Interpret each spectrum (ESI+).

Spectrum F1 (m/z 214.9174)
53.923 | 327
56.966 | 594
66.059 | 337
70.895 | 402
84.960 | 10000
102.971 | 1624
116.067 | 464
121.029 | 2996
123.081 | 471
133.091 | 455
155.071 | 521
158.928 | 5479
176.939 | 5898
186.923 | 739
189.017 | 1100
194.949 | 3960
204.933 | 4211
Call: Likely inorganic or metal-containing ion.

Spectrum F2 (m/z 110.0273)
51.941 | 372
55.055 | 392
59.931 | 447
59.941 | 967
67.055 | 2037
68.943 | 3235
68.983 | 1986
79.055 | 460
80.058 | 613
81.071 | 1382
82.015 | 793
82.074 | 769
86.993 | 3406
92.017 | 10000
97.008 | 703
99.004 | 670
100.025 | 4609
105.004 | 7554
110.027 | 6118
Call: Tentatively Hypotaurine, NCCS(=O)O or a related isomer (C2H7NO2S, [M+H]+). Much of the strong signal is not assigned to this ion.

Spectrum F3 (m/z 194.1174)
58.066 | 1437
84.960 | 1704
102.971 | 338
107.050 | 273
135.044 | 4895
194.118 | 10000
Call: [M]+ of C11H16NO2; best candidate, uncertain: (4-carboxyphenyl)methyl-trimethylazanium, C[N+](C)(C)Cc1ccc(C(=O)O)cc1.
Assigned peaks: m/z 58.066 C3H8N+; m/z 107.050 C7H7O+ (loss of C4H9NO); m/z 135.044 C8H7O2+ (loss of C3H9N); m/z 194.118 C11H16NO2+ (precursor)
Ranked candidates for C11H16NO2 [M]+: (4-carboxyphenyl)methyl-trimethylazanium, C[N+](C)(C)Cc1ccc(C(=O)O)cc1: 0.53; (3-carboxyphenyl)methyl-trimethylazanium, C[N+](C)(C)Cc1cccc(C(=O)O)c1: 0.05; none of these: 0.42

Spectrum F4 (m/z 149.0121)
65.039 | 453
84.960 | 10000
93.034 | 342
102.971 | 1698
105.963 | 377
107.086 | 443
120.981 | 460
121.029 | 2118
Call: Precursor loses C2H6O to 102.971.

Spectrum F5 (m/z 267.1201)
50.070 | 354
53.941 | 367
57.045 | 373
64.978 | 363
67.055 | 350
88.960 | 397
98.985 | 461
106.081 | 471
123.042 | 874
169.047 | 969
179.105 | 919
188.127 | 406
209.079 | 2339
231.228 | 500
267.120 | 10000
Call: By mass alone: 67.055 C5H7+, 57.045 C2H5N2+.

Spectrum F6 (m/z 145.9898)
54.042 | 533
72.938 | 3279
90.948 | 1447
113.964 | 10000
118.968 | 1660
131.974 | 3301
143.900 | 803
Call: Likely inorganic or metal-containing ion.

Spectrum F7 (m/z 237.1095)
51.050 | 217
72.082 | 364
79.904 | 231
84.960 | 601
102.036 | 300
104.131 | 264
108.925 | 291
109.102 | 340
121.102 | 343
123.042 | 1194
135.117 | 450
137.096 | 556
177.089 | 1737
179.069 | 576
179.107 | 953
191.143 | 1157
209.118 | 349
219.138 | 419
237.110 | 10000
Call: Precursor loses C2H4O2 to 177.089. By mass alone: 121.102 C9H13+, 109.102 C8H13+.

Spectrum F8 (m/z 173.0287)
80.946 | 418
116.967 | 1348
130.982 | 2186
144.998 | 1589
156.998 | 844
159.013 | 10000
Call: Likely magnesium adduct ion: MgC4H6N4ONa+.

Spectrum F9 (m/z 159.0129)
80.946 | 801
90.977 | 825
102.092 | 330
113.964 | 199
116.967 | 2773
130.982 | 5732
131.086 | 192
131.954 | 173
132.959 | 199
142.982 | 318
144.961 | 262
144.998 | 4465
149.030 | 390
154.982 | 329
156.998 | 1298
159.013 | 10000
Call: Likely inorganic or metal-containing ion.

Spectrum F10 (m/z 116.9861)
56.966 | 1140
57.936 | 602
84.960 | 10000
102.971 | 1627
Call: Likely inorganic or metal-containing ion.

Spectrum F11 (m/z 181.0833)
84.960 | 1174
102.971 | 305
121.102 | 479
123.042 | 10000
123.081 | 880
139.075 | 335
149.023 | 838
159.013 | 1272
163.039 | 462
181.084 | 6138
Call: Ion formula probably C8H14NaO3+.
Assigned peaks: m/z 123.042 C5H8NaO2+ (loss of C3H6O); m/z 123.081 C8H11O+ (loss of H3NaO2); m/z 181.084 C8H14NaO3+ (precursor)
Ranked candidates for C8H14O3 [M+Na]+: 1-hydroxypropyl 2-methylbut-2-enoate, CC=C(C)C(=O)OC(O)CC: 0.27; 4-hydroxy-4-methylheptane-2,6-dione, CC(=O)CC(C)(O)CC(C)=O: 0.09; 1-hydroxypropyl 3-methylbut-2-enoate, CCC(O)OC(=O)C=C(C)C: 0.07; 6-hydroxy-6-methylheptane-2,4-dione, CC(=O)CC(=O)CC(C)(C)O: 0.06; none of these: 0.51

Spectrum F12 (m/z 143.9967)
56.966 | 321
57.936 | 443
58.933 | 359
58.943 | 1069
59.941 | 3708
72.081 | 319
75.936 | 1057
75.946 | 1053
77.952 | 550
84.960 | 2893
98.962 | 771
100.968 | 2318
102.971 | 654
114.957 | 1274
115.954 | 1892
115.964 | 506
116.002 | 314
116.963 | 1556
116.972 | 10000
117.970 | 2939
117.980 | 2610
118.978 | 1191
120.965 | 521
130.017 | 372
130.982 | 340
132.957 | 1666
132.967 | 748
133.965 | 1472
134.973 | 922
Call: Likely inorganic or metal-containing ion.

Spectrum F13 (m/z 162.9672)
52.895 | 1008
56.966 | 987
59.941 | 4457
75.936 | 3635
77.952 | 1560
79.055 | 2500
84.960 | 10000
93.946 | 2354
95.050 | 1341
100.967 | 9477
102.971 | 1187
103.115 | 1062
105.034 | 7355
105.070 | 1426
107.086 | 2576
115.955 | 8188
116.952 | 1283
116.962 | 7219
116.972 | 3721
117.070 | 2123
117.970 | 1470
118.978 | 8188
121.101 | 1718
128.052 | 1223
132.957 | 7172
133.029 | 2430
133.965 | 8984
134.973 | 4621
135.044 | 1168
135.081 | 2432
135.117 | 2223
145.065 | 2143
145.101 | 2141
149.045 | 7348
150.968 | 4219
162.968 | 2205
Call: Likely inorganic or metal-containing ion.

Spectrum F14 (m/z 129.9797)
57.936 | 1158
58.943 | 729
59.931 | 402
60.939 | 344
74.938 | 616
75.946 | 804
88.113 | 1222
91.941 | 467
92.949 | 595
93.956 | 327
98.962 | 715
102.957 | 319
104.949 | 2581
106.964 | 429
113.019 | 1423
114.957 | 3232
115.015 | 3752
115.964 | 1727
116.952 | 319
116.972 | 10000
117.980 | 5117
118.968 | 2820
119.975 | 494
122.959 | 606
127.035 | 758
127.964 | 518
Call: Likely inorganic or metal-containing ion.

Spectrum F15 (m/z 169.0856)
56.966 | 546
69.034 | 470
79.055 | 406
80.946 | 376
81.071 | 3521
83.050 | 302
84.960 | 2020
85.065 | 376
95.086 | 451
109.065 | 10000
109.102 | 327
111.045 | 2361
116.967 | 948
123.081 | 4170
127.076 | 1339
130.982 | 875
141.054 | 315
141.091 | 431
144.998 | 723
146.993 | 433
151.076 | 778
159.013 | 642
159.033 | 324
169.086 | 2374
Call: Ion C9H13O3+, likely [M+H]+ of C9H12O3; structure open.
Assigned peaks: m/z 69.034 C4H5O+; m/z 79.055 C6H7+ (loss of C3H6O3); m/z 81.071 C6H9+ (loss of C3H4O3); m/z 95.086 C7H11+ (loss of C2H2O3); m/z 109.065 C7H9O+ (loss of C2H4O2); m/z 111.045 C6H7O2+ (loss of C3H6O); m/z 123.081 C8H11O+ (loss of CH2O2); m/z 127.076 C7H11O2+ (loss of C2H2O); m/z 141.091 C8H13O2+ (loss of CO); m/z 151.076 C9H11O2+ (loss of H2O); m/z 169.086 C9H13O3+ (precursor)
Ranked candidates for C9H12O3 [M+H]+: 3-methyl-2-(3-oxobutyl)-2H-furan-5-one, CC(=O)CCC1OC(=O)C=C1C: 0.18; 3,5-dimethyl-5-(2-oxopropyl)furan-2-one, CC(=O)CC1(C)C=C(C)C(=O)O1: 0.14; CC(=O)CCC1=C(C)COC1=O (in silico): 0.07; CC(=O)CC1OC(=O)C(C)=C1C (in silico): 0.03; none of these: 0.58

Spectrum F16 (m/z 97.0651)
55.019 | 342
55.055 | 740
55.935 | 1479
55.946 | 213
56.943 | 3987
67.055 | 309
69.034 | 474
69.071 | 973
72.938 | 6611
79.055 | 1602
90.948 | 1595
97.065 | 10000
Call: Ion formula probably C6H9O+. This spectrum alone may not be enough to confirm it. Much of the strong signal is not assigned to this ion.

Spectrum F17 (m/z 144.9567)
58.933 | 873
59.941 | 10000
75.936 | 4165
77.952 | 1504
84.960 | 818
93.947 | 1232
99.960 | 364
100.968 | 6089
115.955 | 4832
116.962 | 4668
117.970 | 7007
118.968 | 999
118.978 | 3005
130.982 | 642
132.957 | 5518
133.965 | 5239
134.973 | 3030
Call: Likely inorganic or metal-containing ion.

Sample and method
Acquired on: Q Exactive
Preparation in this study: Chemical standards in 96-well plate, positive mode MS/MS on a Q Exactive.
Run type: standard
Method: positive mode, Q Exactive
Data set: MSMS-Chooser - GNPS00003
